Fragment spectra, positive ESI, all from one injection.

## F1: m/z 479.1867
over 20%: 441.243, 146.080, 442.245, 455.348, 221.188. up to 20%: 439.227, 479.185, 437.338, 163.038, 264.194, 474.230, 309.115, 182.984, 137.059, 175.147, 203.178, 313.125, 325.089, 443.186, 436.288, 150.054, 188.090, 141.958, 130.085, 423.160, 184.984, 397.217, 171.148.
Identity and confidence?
Composition C22H32NaO10+; not identified further. This scan alone may not settle the call. Much of the strong signal is not assigned to this ion.

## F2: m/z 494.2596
over 20%: 211.170 [C13H23O2+], 459.223 [C22H35O10+], 99.081 [C6H11O+], 193.159 [C13H21O+], 85.029 [C4H5O2+]. up to 20%: 109.102 [C8H13+], 155.107 [C9H15O2+], 96.862, 127.040 [C6H7O3+], 135.117 [C10H15+], 175.148 [C13H19+], 107.086 [C8H11+], 72.885, 105.019 [C3H5O4+], 93.071 [C7H9+], 137.096 [C9H13O+], 95.086 [C7H11+], 133.102 [C10H13+], 85.066 [C5H9O+], 69.035 [C4H5O+], 121.102 [C9H13+], 459.286, 123.117 [C9H15+], 109.029 [C6H5O2+], 97.029 [C5H5O2+], 81.034 [C5H5O+], 101.061 [C5H9O2+], 159.029 [C6H7O5+].
Which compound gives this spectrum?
Likely formula C22H36O11 ([M+NH4]+, ion C22H40NO11+).

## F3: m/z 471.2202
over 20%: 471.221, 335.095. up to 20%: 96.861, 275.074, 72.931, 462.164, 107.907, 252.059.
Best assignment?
Ranked ion formulas (unconfirmed): C27H35O5S+ 0.08. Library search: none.

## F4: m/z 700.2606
over 20%: 282.206 [C16H28NO3+], 163.039 [C9H7O3+], 700.261 [precursor], 459.223 [C32H29NO2+•], 559.309, 441.246 [C30H33O3+], 479.082 [C21H19O13+], 683.234, 264.196, 182.985, 296.222 [C17H30NO3+], 127.039 [C6H7O3+], 325.092 [C15H17O8+]. up to 20%: 181.050 [C9H9O4+], 283.210, 481.205, 455.226 [C30H31O4+], 455.352, 545.330, 141.959, 140.068, 437.342, 171.149, 184.986, 453.210 [C30H29O4+], 146.081, 130.086, 684.237.
Which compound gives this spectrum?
Composition C35H42NO14+; not identified further. This scan alone may not settle the call.

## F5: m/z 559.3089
over 20%: 397.257 [C20H38NaO6+], 559.310 [precursor]. up to 20%: 140.068, 96.863, 205.798, 476.565, 67.076, 132.053.
Which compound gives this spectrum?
Ion formula probably C26H48NaO11+.
Candidates for C26H48O11 [M+Na]+, with the chance of each: 0.14 glas#24, CC(CCCCCCCCCCCC(=O)OC1OC(CO)C(O)C(O)C1O)OC1OC(C)C(O)CC1O; 0.04 COC1CC(CC(CO)C(CO)CC2CCC(OC3OC(CO)C(O)C(O)C3O)C(OC)C2)CCC1O; 0.82 other

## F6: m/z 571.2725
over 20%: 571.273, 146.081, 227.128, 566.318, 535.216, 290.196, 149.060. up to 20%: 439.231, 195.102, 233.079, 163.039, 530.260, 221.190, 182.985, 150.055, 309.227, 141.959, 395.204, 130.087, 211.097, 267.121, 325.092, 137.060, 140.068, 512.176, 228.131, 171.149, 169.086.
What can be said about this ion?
Mass differences fit C5H8O4 to 439.231. By mass alone: 146.081 C6H12NO3+. Formula: undetermined. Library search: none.

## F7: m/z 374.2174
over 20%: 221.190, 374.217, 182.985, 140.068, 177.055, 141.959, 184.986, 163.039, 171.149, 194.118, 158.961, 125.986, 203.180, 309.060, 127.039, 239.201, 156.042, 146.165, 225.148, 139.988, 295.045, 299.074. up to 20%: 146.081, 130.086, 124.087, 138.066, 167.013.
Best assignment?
By mass alone: 146.165 C7H20N3+, 146.081 C6H12NO3+, 138.066 C6H8N3O+, 124.087 C6H10N3+. Formula: undetermined. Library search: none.

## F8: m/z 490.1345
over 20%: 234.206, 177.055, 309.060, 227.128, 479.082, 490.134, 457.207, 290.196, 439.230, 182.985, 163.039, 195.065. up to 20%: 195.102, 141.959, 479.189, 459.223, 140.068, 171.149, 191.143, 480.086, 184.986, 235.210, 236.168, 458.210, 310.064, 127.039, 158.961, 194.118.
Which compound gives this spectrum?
Formula: undetermined. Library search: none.

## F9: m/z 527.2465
over 20%: 527.248 [precursor], 289.054 [C9H14NaO9+], 287.038 [C9H12NaO9+]. up to 20%: 279.194 [C15H28NaO3+], 483.255, 245.064 [C8H14NaO7+], 243.048 [C8H12NaO7+], 96.861, 263.199 [C15H28NaO2+], 475.940, 261.185, 448.052, 92.906, 515.154, 208.913, 89.987, 157.932, 289.079.
Best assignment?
Likely formula C24H40O11 ([M+Na]+, ion C24H40NaO11+).

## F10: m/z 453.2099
over 20%: 453.211 [precursor], 291.157 [C15H24NaO4+]. up to 20%: 203.105 [C11H16NaO2+], 273.147 [C15H22NaO3+], 123.042 [C5H8NaO2+], 96.861.
Annotation?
Ion formula probably C21H34NaO9+.

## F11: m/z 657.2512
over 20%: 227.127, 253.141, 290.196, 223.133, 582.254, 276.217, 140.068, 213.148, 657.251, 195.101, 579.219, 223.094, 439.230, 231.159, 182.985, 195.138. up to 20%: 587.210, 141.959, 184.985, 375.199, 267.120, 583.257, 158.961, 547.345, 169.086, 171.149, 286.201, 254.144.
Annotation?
Composition C32H42NaO13+; not identified further. This scan alone may not settle the call.

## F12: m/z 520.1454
over 20%: 177.055 [C10H9O3+]. up to 20%: 163.039 [C9H7O3+], 309.061 [C14H13O8+], 149.060 [C9H9O2+], 117.034, 145.029, 89.040.
Which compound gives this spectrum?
Likely formula C24H22O12 ([M+NH4]+, ion C24H26NO12+).
Candidates for C24H22O12 [M+NH4]+, with the chance of each: 0.39 COC(=O)C(OC(=O)C=Cc1ccc(OC)c(O)c1)C(OC(=O)C=Cc1ccc(O)c(O)c1)C(=O)O; 0.11 COc1cc(C=CC(=O)OC(C(=O)O)C(OC(=O)C=Cc2ccc(O)c(OC)c2)C(=O)O)ccc1O; 0.05 COc1cc(C=CC(=O)OC(=O)C(O)C(O)C(=O)OC(=O)C=Cc2ccc(O)c(OC)c2)ccc1O; 0.45 other

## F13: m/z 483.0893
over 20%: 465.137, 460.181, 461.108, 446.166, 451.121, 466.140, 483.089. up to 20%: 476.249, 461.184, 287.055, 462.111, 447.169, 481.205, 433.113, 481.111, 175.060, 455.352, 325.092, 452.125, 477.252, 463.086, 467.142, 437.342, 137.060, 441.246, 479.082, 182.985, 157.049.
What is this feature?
Composition C22H20NaO11+; not identified further. Another ion of the same compound would help confirm this. Much of the strong signal is not assigned to this ion.

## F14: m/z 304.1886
over 20%: 304.189 [precursor], 168.064 [C6H11NNaO3+]. up to 20%: 166.048 [C6H9NNaO3+], 81.071 [C6H9+], 69.071 [C5H9+], 96.859, 113.060, 95.086.
What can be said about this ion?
Ion formula probably C16H27NNaO3+.

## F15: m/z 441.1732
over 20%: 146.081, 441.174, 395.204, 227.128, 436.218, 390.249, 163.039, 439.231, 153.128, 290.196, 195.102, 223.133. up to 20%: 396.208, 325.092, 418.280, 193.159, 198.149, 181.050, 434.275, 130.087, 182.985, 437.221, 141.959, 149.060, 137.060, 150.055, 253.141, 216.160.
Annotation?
By mass alone: 146.081 C6H12NO3+. Formula: undetermined. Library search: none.

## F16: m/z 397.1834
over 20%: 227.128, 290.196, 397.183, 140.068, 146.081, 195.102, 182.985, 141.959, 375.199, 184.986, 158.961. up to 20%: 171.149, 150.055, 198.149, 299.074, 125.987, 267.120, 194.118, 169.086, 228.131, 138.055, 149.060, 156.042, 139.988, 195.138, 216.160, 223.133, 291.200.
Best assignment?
By mass alone: 146.081 C6H12NO3+. Formula: undetermined. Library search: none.

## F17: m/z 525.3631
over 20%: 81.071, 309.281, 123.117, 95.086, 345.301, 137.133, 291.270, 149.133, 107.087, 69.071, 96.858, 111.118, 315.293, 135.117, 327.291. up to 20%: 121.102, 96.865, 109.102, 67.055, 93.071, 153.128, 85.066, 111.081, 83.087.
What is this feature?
Mass differences fit C6H12O6 to 345.301. By mass alone: 149.133 C11H17+, 137.133 C10H17+, 135.117 C10H15+, 123.117 C9H15+, 121.102 C9H13+, 111.118 C8H15+, 109.102 C8H13+, 107.087 C8H11+, 95.086 C7H11+, 93.071 C7H9+, 85.066 C5H9O+, 83.087 C6H11+, 81.071 C6H9+, 69.071 C5H9+, 67.055 C5H7+. Formula: undetermined. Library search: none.

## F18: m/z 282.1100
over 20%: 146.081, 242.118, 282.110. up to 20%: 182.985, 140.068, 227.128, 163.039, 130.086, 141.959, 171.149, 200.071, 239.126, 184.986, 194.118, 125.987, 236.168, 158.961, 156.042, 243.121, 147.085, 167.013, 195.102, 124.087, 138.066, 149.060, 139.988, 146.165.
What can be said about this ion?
By mass alone: 146.165 C7H20N3+, 146.081 C6H12NO3+, 138.066 C6H8N3O+, 124.087 C6H10N3+. Formula: undetermined. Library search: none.

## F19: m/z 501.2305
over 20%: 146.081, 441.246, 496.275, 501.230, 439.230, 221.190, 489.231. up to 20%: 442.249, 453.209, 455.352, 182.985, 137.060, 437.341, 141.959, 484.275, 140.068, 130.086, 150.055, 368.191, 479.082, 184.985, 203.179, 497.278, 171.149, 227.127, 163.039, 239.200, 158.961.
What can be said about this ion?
Ion formula probably C22H38NaO11+. This scan alone may not settle the call. Much of the strong signal is not assigned to this ion.
